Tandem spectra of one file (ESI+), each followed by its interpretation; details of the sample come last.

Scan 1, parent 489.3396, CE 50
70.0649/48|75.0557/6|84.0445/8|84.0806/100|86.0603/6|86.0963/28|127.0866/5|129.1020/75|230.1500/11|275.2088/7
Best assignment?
Likely formula C22H44N6O6 ([M+H]+, ion C22H45N6O6+). Class: Polypeptides. (p = 0.89) The spectrum may be mixed. Eluted at 919 s.
Peak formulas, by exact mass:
- 230.1500 C10H20N3O3+
- 129.1020 C6H13N2O+
- 127.0866 C6H11N2O+
- 86.0963 C5H12N+
- 86.0603 C4H8NO+
- 84.0806 C5H10N+
- 84.0445 C4H6NO+
- 75.0557 C2H7N2O+
- 70.0649 C4H8N+

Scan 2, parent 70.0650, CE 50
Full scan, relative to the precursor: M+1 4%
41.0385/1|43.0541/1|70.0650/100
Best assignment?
Composition C4H8N+; not identified further. Possibly formed in the source. (p = 0.98). Eluted at 919 s.
Peak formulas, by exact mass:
- 70.0650 C4H8N+ precursor
- 43.0541 C3H7+ (HCN lost)
- 41.0385 C3H5+ (CH3N lost)

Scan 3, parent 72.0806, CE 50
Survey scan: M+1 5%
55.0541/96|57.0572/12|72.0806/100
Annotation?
Composition C4H10N+; not identified further. Possibly formed in the source. (p = 1.00). Eluted at 919 s.
Peak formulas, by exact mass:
- 72.0806 C4H10N+ precursor
- 55.0541 C4H7+ (NH3 lost)

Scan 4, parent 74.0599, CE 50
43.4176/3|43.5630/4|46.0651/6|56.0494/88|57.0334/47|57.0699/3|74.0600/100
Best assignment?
Likely formula C3H7NO ([M+H]+, ion C3H8NO+). (p = 0.89). Eluted at 920 s.
Peak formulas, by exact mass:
- 74.0600 C3H8NO+ precursor
- 57.0334 C3H5O+ (NH3 lost)
- 56.0494 C3H6N+ (H2O lost)
- 46.0651 C2H8N+ (CO lost)
Possible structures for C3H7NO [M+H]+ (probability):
- Aminoacetone, CC(=O)CN 0.39
- Propanamide, CCC(N)=O 0.09
- 2-aminoprop-2-en-1-ol, C=C(N)CO 0.03
- other 0.49

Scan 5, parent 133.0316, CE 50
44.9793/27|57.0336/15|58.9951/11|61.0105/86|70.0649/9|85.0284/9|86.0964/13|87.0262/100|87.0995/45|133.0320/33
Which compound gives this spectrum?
Mass differences fit CH2O2 to 87.0262. Fragments with one fitting formula: 85.0284 C4H5O2+, 57.0336 C3H5O+. The spectrum may be mixed. Eluted at 920 s.

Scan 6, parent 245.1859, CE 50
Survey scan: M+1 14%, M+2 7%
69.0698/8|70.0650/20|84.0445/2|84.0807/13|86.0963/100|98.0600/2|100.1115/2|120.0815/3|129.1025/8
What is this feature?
Tentatively H-Leu-Ile-OH, CCC(C)C(NC(=O)C(N)CC(C)C)C(=O)O or a related isomer (C12H24N2O3, [M+H]+). Class: Carboxylic acids and derivatives. (p = 0.56). Eluted at 921 s.
Peak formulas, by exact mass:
- 129.1025 C6H13N2O+ (C6H12O2 lost)
- 86.0963 C5H12N+ (C7H13NO3 lost)
- 84.0807 C5H10N+ (C7H15NO3 lost)
- 70.0650 C4H8N+ (C8H17NO3 lost)
- 69.0698 C5H9+ (C7H16N2O3 lost)

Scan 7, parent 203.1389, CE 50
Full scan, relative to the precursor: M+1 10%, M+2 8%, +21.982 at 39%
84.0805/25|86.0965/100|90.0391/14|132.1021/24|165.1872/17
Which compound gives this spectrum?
Likely formula C9H18N2O3 ([M+H]+, ion C9H19N2O3+). Class: Carboxylic acids and derivatives. (p = 0.82). Eluted at 921 s.
Peak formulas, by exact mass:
- 132.1021 C6H14NO2+ (C3H5NO lost)
- 86.0965 C5H12N+ (C4H7NO3 lost)
- 84.0805 C5H10N+ (C4H9NO3 lost)
Possible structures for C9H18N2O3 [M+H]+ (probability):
- Ala-Ile, CCC(C)C(NC(=O)C(C)N)C(=O)O 0.30
- Ala-Leu, CC(C)CC(NC(=O)C(C)N)C(=O)O 0.05
- other 0.65

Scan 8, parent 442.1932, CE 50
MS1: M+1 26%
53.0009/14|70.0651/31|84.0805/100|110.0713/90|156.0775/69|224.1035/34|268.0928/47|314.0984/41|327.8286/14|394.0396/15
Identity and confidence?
Fragments with one fitting formula: 110.0713 C5H8N3+, 84.0805 C5H10N+, 70.0651 C4H8N+. Often a marker: 110.0713 (histidine immonium), 84.0805 (lysine or pipecolate immonium), 70.0651 (proline immonium); isomers are possible. Eluted at 921 s.

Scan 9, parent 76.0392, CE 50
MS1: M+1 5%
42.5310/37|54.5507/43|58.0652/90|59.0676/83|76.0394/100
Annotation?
Ion formula probably C2H6NO2+. Some main peaks are unassigned, so the spectrum may be mixed. Eluted at 922 s.

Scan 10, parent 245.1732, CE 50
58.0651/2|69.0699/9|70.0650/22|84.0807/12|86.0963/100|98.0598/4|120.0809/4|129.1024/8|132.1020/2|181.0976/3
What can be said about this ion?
Fragments with one fitting formula: 86.0963 C5H12N+, 84.0807 C5H10N+, 70.0650 C4H8N+, 69.0699 C5H9+. Often a marker: 86.0963 (leucine or isoleucine immonium), 70.0650 (proline immonium); isomers are possible. The spectrum may be mixed. Eluted at 922 s.

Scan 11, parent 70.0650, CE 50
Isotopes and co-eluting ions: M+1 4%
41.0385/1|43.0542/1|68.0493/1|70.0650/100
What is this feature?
Composition C4H8N+; not identified further. (p = 0.99). Eluted at 924 s.
Peak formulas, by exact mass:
- 70.0650 C4H8N+ precursor
- 43.0542 C3H7+ (HCN lost)
- 41.0385 C3H5+ (CH3N lost)

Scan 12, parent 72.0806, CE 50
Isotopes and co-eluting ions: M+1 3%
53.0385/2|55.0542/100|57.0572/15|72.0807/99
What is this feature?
Composition C4H10N+; not identified further. Possibly formed in the source. (p = 1.00). Eluted at 924 s.
Peak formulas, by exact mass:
- 72.0807 C4H10N+ precursor
- 55.0542 C4H7+ (NH3 lost)

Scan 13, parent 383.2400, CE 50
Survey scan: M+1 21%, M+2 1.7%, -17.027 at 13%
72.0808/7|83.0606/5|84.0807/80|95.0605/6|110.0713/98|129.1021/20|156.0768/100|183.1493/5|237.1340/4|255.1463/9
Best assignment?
Tentatively CC(C)C(NC(=O)C(N)CCCCN)C(=O)NC(Cc1cnc[nH]1)C(=O)O or a related isomer (C17H30N6O4, [M+H]+). Class: Polypeptides. (p = 0.62). Eluted at 924 s.
Peak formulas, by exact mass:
- 237.1340 C11H17N4O2+ (C6H14N2O2 lost)
- 183.1493 C10H19N2O+
- 156.0768 C6H10N3O2+
- 129.1021 C6H13N2O+
- 110.0713 C5H8N3+
- 95.0605 C5H7N2+
- 84.0807 C5H10N+
- 83.0606 C4H7N2+
- 72.0808 C4H10N+
Possible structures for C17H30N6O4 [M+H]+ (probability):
- CC(C)C(NC(=O)C(N)CCCCN)C(=O)NC(Cc1cnc[nH]1)C(=O)O 0.62
- other 0.38

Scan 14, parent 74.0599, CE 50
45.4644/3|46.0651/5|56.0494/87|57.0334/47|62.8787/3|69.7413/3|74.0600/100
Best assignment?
Likely formula C3H7NO ([M+H]+, ion C3H8NO+). (p = 0.89). Eluted at 925 s.
Peak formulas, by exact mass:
- 74.0600 C3H8NO+ precursor
- 57.0334 C3H5O+ (NH3 lost)
- 56.0494 C3H6N+ (H2O lost)
- 46.0651 C2H8N+ (CO lost)
Possible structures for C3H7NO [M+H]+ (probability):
- Aminoacetone, CC(=O)CN 0.39
- Propanamide, CCC(N)=O 0.09
- 2-aminoprop-2-en-1-ol, C=C(N)CO 0.03
- other 0.49

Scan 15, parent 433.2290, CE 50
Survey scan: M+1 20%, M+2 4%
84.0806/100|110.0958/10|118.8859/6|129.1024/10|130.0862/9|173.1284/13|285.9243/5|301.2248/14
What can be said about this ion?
Ranked ion formulas (unconfirmed): C18H33N4O8+ (75% of fragment height). Fragments with one fitting formula: 173.1284 C8H17N2O2+, 130.0862 C6H12NO2+, 129.1024 C6H13N2O+, 84.0806 C5H10N+. Often a marker: 84.0806 (lysine or pipecolate immonium); isomers are possible. Eluted at 927 s.

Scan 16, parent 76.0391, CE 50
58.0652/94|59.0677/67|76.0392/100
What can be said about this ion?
Ion formula probably C2H6NO2+. Eluted at 927 s.

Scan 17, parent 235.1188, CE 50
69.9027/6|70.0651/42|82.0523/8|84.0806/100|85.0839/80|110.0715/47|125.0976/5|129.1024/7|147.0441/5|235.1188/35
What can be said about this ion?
[M+H]+ of C11H14N4O2, probably Cyclo(his-pro), O=C1C(Cc2cnc[nH]2)N=C(O)C2CCCN12. Class: Carboxylic acids and derivatives. (p = 0.87) The spectrum may be mixed. Eluted at 927 s.
Peak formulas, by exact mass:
- 235.1188 C11H15N4O2+ precursor
- 147.0441 C9H7O2+ (C2H8N4 lost)
- 110.0715 C5H8N3+ histidine immonium
- 84.0806 C5H10N+ (C6H5N3O2 lost)
- 70.0651 C4H8N+ pyrrolinium (proline/pyrrolidine immonium)
Possible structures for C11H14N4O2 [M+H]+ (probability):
- Cyclo(his-pro), O=C1C(Cc2cnc[nH]2)N=C(O)C2CCCN12 0.87
- other 0.13

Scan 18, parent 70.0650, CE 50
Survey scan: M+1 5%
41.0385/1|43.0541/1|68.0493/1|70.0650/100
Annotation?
Composition C4H8N+; not identified further. (p = 0.99). Eluted at 928 s.
Peak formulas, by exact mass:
- 70.0650 C4H8N+ precursor
- 43.0541 C3H7+ (HCN lost)
- 41.0385 C3H5+ (CH3N lost)

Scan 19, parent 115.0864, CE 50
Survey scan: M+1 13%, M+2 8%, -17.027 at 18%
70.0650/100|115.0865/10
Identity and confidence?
Likely formula C5H10N2O ([M+H]+, ion C5H11N2O+). Class: Carboxylic acids and derivatives. A better scan would help confirm this. (p = 0.78). Eluted at 929 s.
Peak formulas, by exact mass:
- 115.0865 C5H11N2O+ precursor
- 70.0650 C4H8N+ (CH3NO lost)
Possible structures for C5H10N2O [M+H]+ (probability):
- prolinamide, NC(=O)C1CCCN1 0.29
- other 0.71

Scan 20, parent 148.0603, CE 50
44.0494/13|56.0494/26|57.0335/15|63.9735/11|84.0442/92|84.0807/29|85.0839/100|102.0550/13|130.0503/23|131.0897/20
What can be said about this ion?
Composition C5H10NO4+; not identified further. Class: Carboxylic acids and derivatives. Possibly formed in the source. (p = 1.00) The spectrum may be mixed. Eluted at 929 s.
Peak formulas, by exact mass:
- 130.0503 C5H8NO3+ (H2O lost)
- 102.0550 C4H8NO2+ (CH2O2 lost)
- 84.0442 C4H6NO+ (CH2O2 + H2O lost)
- 57.0335 C3H5O+ (C2H5NO3 lost)
- 56.0494 C3H6N+ (C2H4O4 lost)
- 44.0494 C2H6N+ (C3H4O4 lost)

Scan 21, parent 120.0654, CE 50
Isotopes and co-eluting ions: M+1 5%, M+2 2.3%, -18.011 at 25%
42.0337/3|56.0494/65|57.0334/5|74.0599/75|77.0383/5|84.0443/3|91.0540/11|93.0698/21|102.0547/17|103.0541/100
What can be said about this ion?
Composition C4H10NO3+; not identified further. Class: Carboxylic acids and derivatives. (p = 1.00). Eluted at 929 s.
Peak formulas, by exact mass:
- 102.0547 C4H8NO2+ (H2O lost)
- 74.0599 C3H8NO+ (CH2O2 lost)
- 57.0334 C3H5O+ (CH5NO2 lost)
- 56.0494 C3H6N+ (CH2O2 + H2O lost)

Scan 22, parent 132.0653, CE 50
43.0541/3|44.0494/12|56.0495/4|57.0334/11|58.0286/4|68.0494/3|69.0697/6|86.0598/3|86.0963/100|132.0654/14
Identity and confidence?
Composition C5H10NO3+; not identified further. Some main peaks are unassigned, so the spectrum may be mixed. The spectrum may be mixed. Eluted at 929 s.

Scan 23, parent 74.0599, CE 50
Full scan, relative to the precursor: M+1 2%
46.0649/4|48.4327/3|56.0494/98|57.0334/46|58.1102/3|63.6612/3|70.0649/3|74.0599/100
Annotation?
Likely formula C3H7NO ([M+H]+, ion C3H8NO+). (p = 0.92). Eluted at 929 s.
Peak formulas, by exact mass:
- 74.0599 C3H8NO+ precursor
- 57.0334 C3H5O+ (NH3 lost)
- 56.0494 C3H6N+ (H2O lost)
Possible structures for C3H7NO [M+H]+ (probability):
- Aminoacetone, CC(=O)CN 0.46
- other 0.54

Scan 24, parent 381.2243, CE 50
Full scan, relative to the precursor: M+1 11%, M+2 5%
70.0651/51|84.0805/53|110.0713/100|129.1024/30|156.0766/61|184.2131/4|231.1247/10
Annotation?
Tentatively NCCCCC(NC(=O)C1CCCN1)C(=O)NC(Cc1cnc[nH]1)C(=O)O or a related isomer (C17H28N6O4, [M+H]+). Class: Polypeptides. (p = 0.67). Eluted at 931 s.
Peak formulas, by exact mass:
- 231.1247 C12H15N4O+ (C5H14N2O3 lost)
- 156.0766 C6H10N3O2+
- 129.1024 C6H13N2O+
- 110.0713 C5H8N3+
- 84.0805 C5H10N+
- 70.0651 C4H8N+
Possible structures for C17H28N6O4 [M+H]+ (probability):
- NCCCCC(NC(=O)C1CCCN1)C(=O)NC(Cc1cnc[nH]1)C(=O)O 0.67
- other 0.33

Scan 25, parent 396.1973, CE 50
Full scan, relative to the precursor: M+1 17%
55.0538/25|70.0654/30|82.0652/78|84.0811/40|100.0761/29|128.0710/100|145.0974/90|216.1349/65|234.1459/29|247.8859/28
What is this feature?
Likely formula C15H29N3O9 ([M+H]+, ion C15H30N3O9+). A better scan would help confirm this. (p = 0.74). Eluted at 932 s.
Peak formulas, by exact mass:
- 216.1349 C9H18N3O3+ (C6H12O6 lost)
- 145.0974 C6H13N2O2+
- 128.0710 C6H10NO2+
- 100.0761 C5H10NO+
- 84.0811 C5H10N+
- 82.0652 C5H8N+
- 70.0654 C4H8N+
- 55.0538 C4H7+

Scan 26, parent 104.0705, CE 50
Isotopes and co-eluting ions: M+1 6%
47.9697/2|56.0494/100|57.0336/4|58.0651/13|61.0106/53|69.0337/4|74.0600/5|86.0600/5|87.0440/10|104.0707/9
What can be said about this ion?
Likely formula C4H9NO2 ([M+H]+, ion C4H10NO2+). (p = 0.86). Eluted at 932 s.
Peak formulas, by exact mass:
- 104.0707 C4H10NO2+ precursor
- 87.0440 C4H7O2+ (NH3 lost)
- 86.0600 C4H8NO+ (H2O lost)
- 74.0600 C3H8NO+ (CH2O lost)
- 69.0337 C4H5O+ (H2O + NH3 lost)
- 58.0651 C3H8N+ (CH2O2 lost)
- 56.0494 C3H6N+ (CH4O2 lost)
Possible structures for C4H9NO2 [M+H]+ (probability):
- (3-aminooxetan-3-yl)methanol, NC1(CO)COC1 0.11
- other 0.89

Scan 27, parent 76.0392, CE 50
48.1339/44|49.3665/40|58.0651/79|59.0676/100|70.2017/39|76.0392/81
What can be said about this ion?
Ion formula probably C2H6NO2+. Some main peaks are unassigned, so the spectrum may be mixed. Eluted at 932 s.

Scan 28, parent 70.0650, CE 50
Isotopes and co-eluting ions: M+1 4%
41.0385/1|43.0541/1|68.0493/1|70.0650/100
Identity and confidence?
Composition C4H8N+; not identified further. (p = 0.99). Eluted at 933 s.
Peak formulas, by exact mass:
- 70.0650 C4H8N+ precursor
- 43.0541 C3H7+ (HCN lost)
- 41.0385 C3H5+ (CH3N lost)

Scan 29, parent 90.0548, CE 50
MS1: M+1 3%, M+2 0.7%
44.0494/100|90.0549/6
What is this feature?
[M+H]+ of C3H7NO2; best candidate, uncertain: Alanine, CC(N)C(=O)O. Class: Carboxylic acids and derivatives. (p = 0.51). Eluted at 933 s.
Peak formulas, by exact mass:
- 90.0549 C3H8NO2+ precursor
- 44.0494 C2H6N+ (CH2O2 lost)
Possible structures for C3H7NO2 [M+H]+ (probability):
- Alanine, CC(N)C(=O)O 0.51
- Sarcosine, CNCC(=O)O 0.13
- other 0.36

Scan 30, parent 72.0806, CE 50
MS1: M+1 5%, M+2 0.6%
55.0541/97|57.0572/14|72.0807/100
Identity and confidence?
Composition C4H10N+; not identified further. Possibly formed in the source. (p = 1.00). Eluted at 933 s.
Peak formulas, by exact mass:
- 72.0807 C4H10N+ precursor
- 55.0541 C4H7+ (NH3 lost)

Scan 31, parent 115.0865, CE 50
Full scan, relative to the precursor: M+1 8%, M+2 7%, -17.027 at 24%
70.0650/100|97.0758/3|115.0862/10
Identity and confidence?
Composition C5H11N2O+; not identified further. Class: Carboxylic acids and derivatives. (p = 1.00). Eluted at 933 s.
Peak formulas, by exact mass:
- 115.0862 C5H11N2O+ precursor
- 70.0650 C4H8N+ (CH3NO lost)
Possible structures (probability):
- Ornithine, NCCCC(N)C(=O)O as [M+H-H2O]+ 0.30
- prolinamide, NC(=O)C1CCCN1 as [M+H]+ 0.07
- 3-aminopiperidin-2-one, NC1CCCNC1=O as [M+H]+ 0.05
- other 0.58

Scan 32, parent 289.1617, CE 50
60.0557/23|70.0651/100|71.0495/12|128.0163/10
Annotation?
Likely formula C10H20N6O4 ([M+H]+, ion C10H21N6O4+). Class: Carboxylic acids and derivatives. A better scan would help confirm this. (p = 0.93). Eluted at 934 s.
Peak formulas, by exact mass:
- 71.0495 C4H7O+
- 70.0651 C4H8N+

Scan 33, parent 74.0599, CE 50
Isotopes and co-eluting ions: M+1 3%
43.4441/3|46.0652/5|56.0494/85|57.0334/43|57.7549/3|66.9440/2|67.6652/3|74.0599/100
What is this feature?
Likely formula C3H7NO ([M+H]+, ion C3H8NO+). (p = 0.89). Eluted at 934 s.
Peak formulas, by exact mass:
- 74.0599 C3H8NO+ precursor
- 57.0334 C3H5O+ (NH3 lost)
- 56.0494 C3H6N+ (H2O lost)
- 46.0652 C2H8N+ (CO lost)
Possible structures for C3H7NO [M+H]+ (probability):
- Aminoacetone, CC(=O)CN 0.39
- Propanamide, CCC(N)=O 0.09
- 2-aminoprop-2-en-1-ol, C=C(N)CO 0.03
- other 0.49

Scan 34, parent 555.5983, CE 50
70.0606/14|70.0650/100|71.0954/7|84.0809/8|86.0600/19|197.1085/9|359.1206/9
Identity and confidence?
Fragments with one fitting formula: 86.0600 C4H8NO+, 84.0809 C5H10N+, 70.0650 C4H8N+. Often a marker: 70.0650 (proline immonium); isomers are possible. The spectrum may be mixed. Eluted at 935 s.

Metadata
Organism or sample type: Escherichia coli
Instrument: Thermo Orbitrap Exploris 240
Strain: clinical isolate
Treatment: untreated growth control
Material: culture supernatant
Time: 0 h
Project: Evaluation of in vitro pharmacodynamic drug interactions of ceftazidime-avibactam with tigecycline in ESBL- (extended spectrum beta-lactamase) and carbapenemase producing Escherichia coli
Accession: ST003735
